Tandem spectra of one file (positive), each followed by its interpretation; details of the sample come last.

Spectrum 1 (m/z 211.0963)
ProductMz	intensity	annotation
105.0081	4
105.0330	43	C7H5O+ benzoyl
123.0403	5
149.0041	10
149.0602	100	C9H9O2+ (piece *CCOC(=O)c1ccccc1)
150.0646	9
165.0748	5
185.0049	5
189.0475	6
195.1395	5
199.0622	6
206.9977	4
Identity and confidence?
Likely 2-(2-Hydroxyethoxy)ethyl benzoate, O=C(OCCOCCO)c1ccccc1 (C11H14O4, [M+H]+). This scan alone may not settle the call. It comes off at 1.1 min.
Structure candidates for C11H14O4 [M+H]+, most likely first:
- 77% 2-(2-Hydroxyethoxy)ethyl benzoate, O=C(OCCOCCO)c1ccccc1
- 23% none of these

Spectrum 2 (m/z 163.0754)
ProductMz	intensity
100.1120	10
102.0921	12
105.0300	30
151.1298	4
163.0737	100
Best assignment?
Ion formula C10H11O2+; adduct and structure open. This scan alone may not settle the call. It comes off at 1.0 min.

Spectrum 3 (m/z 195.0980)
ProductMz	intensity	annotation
97.0648	14	C6H9O+ loss of C3H7NaO2
107.0499	11	C7H7O+ loss of C2H9NaO2
160.9965	7
184.1664	14
195.1007	100	precursor
Best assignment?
Tentative composition C9H16NaO3+. This scan alone may not settle the call. It comes off at 1.2 min.

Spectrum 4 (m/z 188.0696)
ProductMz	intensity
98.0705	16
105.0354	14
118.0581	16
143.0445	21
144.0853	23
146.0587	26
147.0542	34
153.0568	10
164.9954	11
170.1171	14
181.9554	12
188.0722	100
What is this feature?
Tentative composition C11H10NO2+. This scan alone may not settle the call. It comes off at 1.3 min.

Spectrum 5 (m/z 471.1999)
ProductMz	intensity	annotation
99.0733	4
157.0815	6
175.0356	4	C8H8NaO3+
195.0996	5
233.0733	6
261.1029	15
303.0582	6
337.0323	9
337.1043	100	C18H18NaO5+
337.1534	5
338.0442	5
338.1055	31
339.1076	5
402.1245	5
Identity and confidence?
C24H32NaO8+; most likely C24H32O8 as [M+Na]+. No structure assigned. This scan alone may not settle the call. It comes off at 1.0 min.

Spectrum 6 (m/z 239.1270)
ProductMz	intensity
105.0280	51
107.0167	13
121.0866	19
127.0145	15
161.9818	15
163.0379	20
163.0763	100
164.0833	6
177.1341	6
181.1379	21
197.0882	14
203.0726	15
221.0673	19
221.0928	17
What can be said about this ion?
Ion formula C13H19O4+; adduct and structure open. This scan alone may not settle the call. Some main peaks are unassigned, so the spectrum may be mixed. It comes off at 1.1 min.

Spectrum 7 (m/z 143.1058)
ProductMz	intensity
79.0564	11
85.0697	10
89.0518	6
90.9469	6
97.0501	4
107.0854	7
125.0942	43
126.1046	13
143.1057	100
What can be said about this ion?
Ion formula C8H15O2+; adduct and structure open. This scan alone may not settle the call. It comes off at 1.4 min.

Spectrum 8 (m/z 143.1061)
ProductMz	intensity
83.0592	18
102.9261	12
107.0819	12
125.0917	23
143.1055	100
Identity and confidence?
C8H15O2+; most likely C8H14O2 as [M+H]+. No structure assigned. It comes off at 1.3 min.

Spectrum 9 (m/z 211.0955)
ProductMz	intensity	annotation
105.0081	6
105.0307	12
105.0352	12	C7H5O+
149.0605	100	C9H9O2+ loss of C2H6O2
150.0412	12
164.0486	8
189.0480	5
195.1119	7
What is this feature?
Tentatively 2-(2-Hydroxyethoxy)ethyl benzoate, O=C(OCCOCCO)c1ccccc1 (C11H14O4, [M+H]+). It comes off at 1.1 min.
Structure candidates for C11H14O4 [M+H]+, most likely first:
- 63% 2-(2-Hydroxyethoxy)ethyl benzoate, O=C(OCCOCCO)c1ccccc1
- 37% none of these

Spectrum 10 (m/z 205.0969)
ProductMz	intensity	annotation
105.0335	9	C7H5O+
109.0994	10
122.0970	11	C8H12N+ loss of C3HNO2
143.0673	8
146.0569	9
147.0575	15
159.0901	20	C10H11N2+ loss of CH2O2
181.0851	12
188.0217	6
188.0699	100	C11H10NO2+ loss of NH3
189.0651	21	C10H9N2O2+ loss of CH4
205.0982	32	precursor
Identity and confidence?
C11H13N2O2+; most likely C11H12N2O2 as [M+H]+. No structure assigned. It comes off at 1.2 min.
Structure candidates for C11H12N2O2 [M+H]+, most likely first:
- 10% 2-(1H-indol-3-ylmethylamino)acetic acid, O=C(O)CNCc1c[nH]c2ccccc12
- 3% Tryptophan, NC(Cc1c[nH]c2ccccc12)C(=O)O
- 87% none of these

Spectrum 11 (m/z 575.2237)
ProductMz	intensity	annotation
111.0537	8
154.0858	6
207.0381	5
231.0982	6	C12H16NaO3+
261.1071	38	C13H18NaO4+
262.1092	10
273.1017	7
279.1055	5
281.1804	6
297.0644	10
337.1056	73
338.0663	6
338.1051	16
365.0519	10
365.1361	100
366.1443	26
367.1264	9
436.1832	6
Annotation?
C31H36NaO9+; most likely C31H36O9 as [M+Na]+. No structure assigned. It comes off at 1.1 min.

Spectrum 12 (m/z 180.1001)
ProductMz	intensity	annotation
88.0389	3	C3H6NO2+ loss of C7H8
93.0706	3	C7H9+ loss of C3H5NO2
103.0550	2	C8H7+ loss of C2H7NO2
105.0373	6
105.0698	38	C8H9+ loss of C2H5NO2
106.0679	2
142.8437	2
162.0643	3
163.1144	3
166.0716	3
180.1019	100	precursor
What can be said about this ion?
Ion formula C10H14NO2+; adduct and structure open. This scan alone may not settle the call. It comes off at 1.2 min.

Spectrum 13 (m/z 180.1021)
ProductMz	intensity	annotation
105.0497	9
105.0705	52	C8H9+ loss of C2H5NO2
109.0585	2
119.0463	4
129.1030	5
134.0692	5
134.0966	5	C9H12N+ loss of CH2O2
163.1071	4
180.1018	100	precursor
Which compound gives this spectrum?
C10H14NO2+; most likely C10H13NO2 as [M+H]+. No structure assigned. This scan alone may not settle the call. It comes off at 1.1 min.
Structure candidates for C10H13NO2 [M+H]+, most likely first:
- 43% 2-(2-phenylethylamino)acetic acid, O=C(O)CNCCc1ccccc1
- 57% none of these

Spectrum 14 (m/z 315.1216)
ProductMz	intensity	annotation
105.0317	11
149.0105	6
149.0582	100	C9H9O2+
150.0641	15
What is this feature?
Tentatively Diethylene glycol dibenzoate, O=C(OCCOCCOC(=O)c1ccccc1)c1ccccc1 (C18H18O5, [M+H]+). This scan alone may not settle the call. It comes off at 1.4 min.
Structure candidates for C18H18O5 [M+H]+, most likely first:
- 63% Diethylene glycol dibenzoate, O=C(OCCOCCOC(=O)c1ccccc1)c1ccccc1
- 37% none of these

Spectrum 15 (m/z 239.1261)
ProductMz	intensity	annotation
74.9501	4
85.1052	16
105.0335	28	C7H5O+
163.0219	10
163.0762	100	C10H11O2+ loss of C3H8O2
164.0582	13
164.0801	9
194.9563	9
223.9392	15
Annotation?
C13H19O4+; most likely C13H18O4 as [M+H]+. No structure assigned. Class: Benzene and substituted derivatives. This scan alone may not settle the call. It comes off at 1.0 min.
Structure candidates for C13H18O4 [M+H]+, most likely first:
- 17% 1-(2-hydroxypropoxy)propan-2-yl benzoate, CC(O)COCC(C)OC(=O)c1ccccc1
- 8% 1-(1-hydroxypropan-2-yloxy)propan-2-yl benzoate, CC(CO)OCC(C)OC(=O)c1ccccc1
- 8% 2-(2-hydroxypropoxy)propyl benzoate, CC(O)COC(C)COC(=O)c1ccccc1
- 5% 3-(3-hydroxypropoxy)propyl benzoate, O=C(OCCCOCCCO)c1ccccc1
- 4% 2-(1-hydroxypropan-2-yloxy)propyl benzoate, CC(CO)OC(C)COC(=O)c1ccccc1
- 58% none of these

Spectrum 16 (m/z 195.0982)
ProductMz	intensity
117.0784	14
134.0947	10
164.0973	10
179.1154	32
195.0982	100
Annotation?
Tentative composition C9H16NaO3+. This scan alone may not settle the call. It comes off at 1.4 min.

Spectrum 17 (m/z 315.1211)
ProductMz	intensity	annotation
105.0327	17	C7H5O+
149.0594	100	C9H9O2+
150.0587	14
157.0809	4
Annotation?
Tentatively Diethylene glycol dibenzoate, O=C(OCCOCCOC(=O)c1ccccc1)c1ccccc1 (C18H18O5, [M+H]+). This scan alone may not settle the call. It comes off at 1.4 min.
Structure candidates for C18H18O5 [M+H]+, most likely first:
- 63% Diethylene glycol dibenzoate, O=C(OCCOCCOC(=O)c1ccccc1)c1ccccc1
- 37% none of these

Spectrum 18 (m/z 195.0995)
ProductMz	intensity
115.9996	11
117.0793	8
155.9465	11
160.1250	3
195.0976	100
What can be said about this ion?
Tentative composition C9H16NaO3+. This scan alone may not settle the call. It comes off at 1.2 min.

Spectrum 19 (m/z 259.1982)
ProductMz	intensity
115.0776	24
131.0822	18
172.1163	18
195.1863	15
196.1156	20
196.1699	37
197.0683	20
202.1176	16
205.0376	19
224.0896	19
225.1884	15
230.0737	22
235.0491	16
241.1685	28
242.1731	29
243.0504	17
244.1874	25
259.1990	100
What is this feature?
Ranked ion formulas (unconfirmed): C13H27N2O3+ 0.37. Precursor loses NH3 to 242.1731. It comes off at 1.1 min.

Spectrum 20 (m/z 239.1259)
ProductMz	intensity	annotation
105.0076	10
106.0345	8
163.0743	100	C10H11O2+ loss of C3H8O2
164.0733	18
173.9327	5
177.0574	7
180.0682	11
182.9189	8
203.0684	12
209.0431	14
221.0232	8
222.1186	10
239.1262	27	precursor
What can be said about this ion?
C13H19O4+; most likely C13H18O4 as [M+H]+. No structure assigned. Class: Benzene and substituted derivatives. This scan alone may not settle the call. It comes off at 1.1 min.
Structure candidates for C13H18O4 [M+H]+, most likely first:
- 17% 1-(2-hydroxypropoxy)propan-2-yl benzoate, CC(O)COCC(C)OC(=O)c1ccccc1
- 8% 1-(1-hydroxypropan-2-yloxy)propan-2-yl benzoate, CC(CO)OCC(C)OC(=O)c1ccccc1
- 8% 2-(2-hydroxypropoxy)propyl benzoate, CC(O)COC(C)COC(=O)c1ccccc1
- 5% 3-(3-hydroxypropoxy)propyl benzoate, O=C(OCCCOCCCO)c1ccccc1
- 4% 2-(1-hydroxypropan-2-yloxy)propyl benzoate, CC(CO)OC(C)COC(=O)c1ccccc1
- 58% none of these

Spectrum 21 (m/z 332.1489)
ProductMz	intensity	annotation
84.0676	8
105.0347	13	C7H5O+
110.0700	6
149.0156	5
149.0593	100	C9H9O2+
150.0628	17
166.0625	4
214.1735	5
217.9402	4
233.1456	6
295.1526	6
315.0907	6
315.1239	5	C18H19O5+ loss of NH3
What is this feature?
Ion formula C18H22NO5+; adduct and structure open. This scan alone may not settle the call. It comes off at 1.5 min.

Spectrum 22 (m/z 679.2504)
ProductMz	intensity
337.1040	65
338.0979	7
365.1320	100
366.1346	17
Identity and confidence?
Tentative composition C35H35N8O5S+. This scan alone may not settle the call. It comes off at 1.5 min.
Structure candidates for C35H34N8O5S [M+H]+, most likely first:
- 16% [C-]#[N+]C(=Cc1cc2c(s1)-c1ccc(N(C)CCOC(=O)NCc3ccc(COc4nc(N)nc5nc[nH]c45)cc3)cc1C2(C)C)C(=O)OC
- 7% COC(=O)C(C#N)=Cc1cc2c(s1)-c1ccc(N(C)CCOC(=O)NCc3ccc(COc4nc(N)nc5nc[nH]c45)cc3)cc1C2(C)C
- 77% none of these

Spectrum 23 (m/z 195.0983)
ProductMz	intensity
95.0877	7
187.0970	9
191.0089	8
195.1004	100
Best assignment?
Ion formula C9H16NaO3+; adduct and structure open. This ion alone may not settle the call. It comes off at 1.0 min.

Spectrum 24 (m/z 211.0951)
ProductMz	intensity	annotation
89.0482	7
97.9846	7
104.9900	4
105.0342	40	C7H5O+ benzoyl
113.9653	6
149.0607	100	C9H9O2+ (piece *CCOC(=O)c1ccccc1)
150.0577	16
154.9818	5
163.0667	5
169.1042	6
182.1148	4
193.0081	5
193.1321	8
197.0137	5
What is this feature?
Likely 2-(2-Hydroxyethoxy)ethyl benzoate, O=C(OCCOCCO)c1ccccc1 (C11H14O4, [M+H]+). Class: Benzene and substituted derivatives. This scan alone may not settle the call. It comes off at 1.1 min.
Structure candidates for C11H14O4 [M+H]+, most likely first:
- 71% 2-(2-Hydroxyethoxy)ethyl benzoate, O=C(OCCOCCO)c1ccccc1
- 29% none of these

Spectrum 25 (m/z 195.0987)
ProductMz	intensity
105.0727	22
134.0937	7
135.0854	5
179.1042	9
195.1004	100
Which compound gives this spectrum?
Tentative composition C11H15O3+. This scan alone may not settle the call. It comes off at 1.4 min.

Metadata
Organism or sample type: Homo sapiens
Acquired on: maXis
Preparation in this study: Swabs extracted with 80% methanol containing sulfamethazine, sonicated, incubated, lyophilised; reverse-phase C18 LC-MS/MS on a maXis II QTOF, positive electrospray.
This injection: material: skin swab; method: reverse phase C18, positive ESI, maXis II; clinical group: deceased; extract: 80% methanol; treatment: decomposition of donor body outdoors
Dataset: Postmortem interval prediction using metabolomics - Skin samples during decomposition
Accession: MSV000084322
